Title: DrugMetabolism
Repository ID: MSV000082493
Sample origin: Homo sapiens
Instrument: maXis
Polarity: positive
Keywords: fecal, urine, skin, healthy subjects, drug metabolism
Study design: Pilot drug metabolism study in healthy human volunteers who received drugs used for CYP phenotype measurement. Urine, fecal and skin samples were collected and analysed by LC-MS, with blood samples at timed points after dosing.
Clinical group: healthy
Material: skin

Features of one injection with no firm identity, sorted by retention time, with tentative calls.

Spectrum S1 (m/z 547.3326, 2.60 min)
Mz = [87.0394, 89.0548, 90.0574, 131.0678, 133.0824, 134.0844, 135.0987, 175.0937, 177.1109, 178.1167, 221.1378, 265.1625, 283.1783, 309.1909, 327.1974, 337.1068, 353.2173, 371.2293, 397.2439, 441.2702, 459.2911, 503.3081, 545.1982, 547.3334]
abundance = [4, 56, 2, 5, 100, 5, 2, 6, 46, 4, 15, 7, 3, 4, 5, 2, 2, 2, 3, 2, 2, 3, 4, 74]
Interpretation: Ion formula C24H51O13+; adduct and structure open. A better scan would help confirm this. Some main peaks are unassigned, so the spectrum may be mixed.

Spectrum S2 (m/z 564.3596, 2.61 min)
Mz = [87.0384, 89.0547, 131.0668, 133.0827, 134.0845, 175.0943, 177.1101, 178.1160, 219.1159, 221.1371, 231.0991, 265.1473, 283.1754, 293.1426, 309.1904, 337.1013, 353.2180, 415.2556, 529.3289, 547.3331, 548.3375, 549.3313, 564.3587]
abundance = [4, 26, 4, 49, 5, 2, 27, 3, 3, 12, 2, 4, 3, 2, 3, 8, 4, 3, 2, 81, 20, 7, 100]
ann = ["", "", "", "", "", "", "C8H17O4+", "", "", "C10H21O5+", "", "", "", "", "C14H29O7+", "", "", "", "", "C24H51O13+ (NH3 lost)", "", "", "precursor"]
Interpretation: [M+NH4]+ of C24H50O13, probably dodecaethylene glycol, OCCOCCOCCOCCOCCOCCOCCOCCOCCOCCOCCOCCO. A better scan would help confirm this.
Candidates for C24H50O13 [M+NH4]+, with the chance of each: 0.79 dodecaethylene glycol, OCCOCCOCCOCCOCCOCCOCCOCCOCCOCCOCCOCCO | 0.21 other

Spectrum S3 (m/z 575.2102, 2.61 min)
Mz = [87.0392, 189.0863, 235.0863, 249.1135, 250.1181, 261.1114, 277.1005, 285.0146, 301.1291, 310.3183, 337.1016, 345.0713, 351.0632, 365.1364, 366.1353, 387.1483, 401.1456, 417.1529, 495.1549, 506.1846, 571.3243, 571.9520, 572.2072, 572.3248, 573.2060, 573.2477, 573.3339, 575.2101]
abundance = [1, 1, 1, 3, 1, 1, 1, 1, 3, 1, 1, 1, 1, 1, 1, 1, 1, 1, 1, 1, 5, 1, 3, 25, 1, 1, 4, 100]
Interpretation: Tentative composition C27H36NaO12+. A better scan would help confirm this.
